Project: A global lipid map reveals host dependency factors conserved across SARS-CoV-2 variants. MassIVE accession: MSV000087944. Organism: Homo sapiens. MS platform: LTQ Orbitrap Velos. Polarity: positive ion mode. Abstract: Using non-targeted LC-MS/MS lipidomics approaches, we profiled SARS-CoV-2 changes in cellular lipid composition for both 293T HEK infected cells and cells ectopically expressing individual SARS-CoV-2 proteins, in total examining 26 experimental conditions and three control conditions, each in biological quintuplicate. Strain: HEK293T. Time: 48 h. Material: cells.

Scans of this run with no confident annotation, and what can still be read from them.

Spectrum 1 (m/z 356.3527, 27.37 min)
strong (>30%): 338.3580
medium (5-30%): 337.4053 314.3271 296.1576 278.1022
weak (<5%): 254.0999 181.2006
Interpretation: The ion is C22H46NO2+. Much of the strong signal is not assigned to this ion.

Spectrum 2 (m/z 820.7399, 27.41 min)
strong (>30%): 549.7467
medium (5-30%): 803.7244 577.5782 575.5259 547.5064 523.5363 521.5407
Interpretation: The ion is C51H98NO6+. This scan alone may not settle the call. Much of the strong signal is not assigned to this ion.

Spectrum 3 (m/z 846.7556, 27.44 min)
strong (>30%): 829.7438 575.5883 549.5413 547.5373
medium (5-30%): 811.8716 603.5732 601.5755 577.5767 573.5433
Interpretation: Ion formula probably C53H100NO6+.

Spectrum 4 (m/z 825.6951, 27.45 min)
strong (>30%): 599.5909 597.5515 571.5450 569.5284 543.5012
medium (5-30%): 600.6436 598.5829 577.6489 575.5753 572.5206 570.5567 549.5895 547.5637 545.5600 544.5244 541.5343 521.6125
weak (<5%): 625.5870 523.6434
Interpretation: The ion is C51H94NaO6+. This scan alone may not settle the call.

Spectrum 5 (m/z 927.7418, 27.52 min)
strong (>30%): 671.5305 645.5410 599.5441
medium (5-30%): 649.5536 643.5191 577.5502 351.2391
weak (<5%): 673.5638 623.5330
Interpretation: The ion is C59H100NaO6+. This scan alone may not settle the call.

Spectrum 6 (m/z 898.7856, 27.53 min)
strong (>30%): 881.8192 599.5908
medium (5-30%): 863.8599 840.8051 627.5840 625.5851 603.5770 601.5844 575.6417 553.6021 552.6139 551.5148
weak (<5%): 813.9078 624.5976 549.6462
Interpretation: Ion formula probably C57H104NO6+. Much of the strong signal is not assigned to this ion.

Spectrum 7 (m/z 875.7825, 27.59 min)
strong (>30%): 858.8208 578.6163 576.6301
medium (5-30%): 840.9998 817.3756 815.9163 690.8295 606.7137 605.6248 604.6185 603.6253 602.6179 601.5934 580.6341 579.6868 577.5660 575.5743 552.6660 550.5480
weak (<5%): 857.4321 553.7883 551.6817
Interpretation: Ion formula probably C54H103N2O6+. This scan alone may not settle the call.

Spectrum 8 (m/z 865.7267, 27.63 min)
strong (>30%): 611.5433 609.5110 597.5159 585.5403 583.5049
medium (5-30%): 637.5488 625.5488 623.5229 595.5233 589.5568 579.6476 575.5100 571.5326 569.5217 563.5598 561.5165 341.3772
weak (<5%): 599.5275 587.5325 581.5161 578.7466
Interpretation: The ion is C54H98NaO6+. This scan alone may not settle the call.

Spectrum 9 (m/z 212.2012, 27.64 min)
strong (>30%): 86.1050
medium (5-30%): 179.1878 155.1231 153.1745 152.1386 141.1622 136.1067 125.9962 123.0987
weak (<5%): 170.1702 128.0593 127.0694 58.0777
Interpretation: Ion formula probably C13H26NO+. Much of the strong signal is not assigned to this ion.

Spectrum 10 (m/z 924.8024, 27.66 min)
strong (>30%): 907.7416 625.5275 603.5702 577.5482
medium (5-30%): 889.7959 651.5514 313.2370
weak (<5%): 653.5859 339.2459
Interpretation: The ion is C59H106NO6+.

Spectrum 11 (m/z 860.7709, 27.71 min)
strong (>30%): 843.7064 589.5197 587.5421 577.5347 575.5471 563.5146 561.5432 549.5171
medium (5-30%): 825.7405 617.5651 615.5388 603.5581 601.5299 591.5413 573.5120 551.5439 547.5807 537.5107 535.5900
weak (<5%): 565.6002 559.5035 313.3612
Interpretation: The ion is C54H102NO6+.

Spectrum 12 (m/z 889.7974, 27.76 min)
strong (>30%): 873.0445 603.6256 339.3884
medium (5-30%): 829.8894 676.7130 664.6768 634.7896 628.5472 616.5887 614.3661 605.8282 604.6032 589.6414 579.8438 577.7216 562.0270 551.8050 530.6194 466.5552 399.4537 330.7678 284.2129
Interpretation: Ion formula probably C55H105N2O6+. This ion alone may not settle the call.

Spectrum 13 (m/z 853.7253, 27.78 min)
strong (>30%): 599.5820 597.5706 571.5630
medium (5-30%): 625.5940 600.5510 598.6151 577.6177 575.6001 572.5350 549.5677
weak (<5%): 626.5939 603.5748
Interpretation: The ion is C53H98NaO6+. This scan alone may not settle the call.

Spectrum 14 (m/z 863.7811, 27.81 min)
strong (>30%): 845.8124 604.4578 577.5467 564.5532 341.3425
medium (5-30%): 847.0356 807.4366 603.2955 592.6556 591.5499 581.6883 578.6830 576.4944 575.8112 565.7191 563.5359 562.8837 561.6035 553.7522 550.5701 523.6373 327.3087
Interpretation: Ion formula probably C53H103N2O6+. This ion alone may not settle the call.

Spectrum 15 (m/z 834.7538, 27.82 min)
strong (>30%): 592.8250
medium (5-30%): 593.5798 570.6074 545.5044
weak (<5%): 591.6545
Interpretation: Ion formula probably C52H100NO6+. This scan alone may not settle the call. Much of the strong signal is not assigned to this ion.
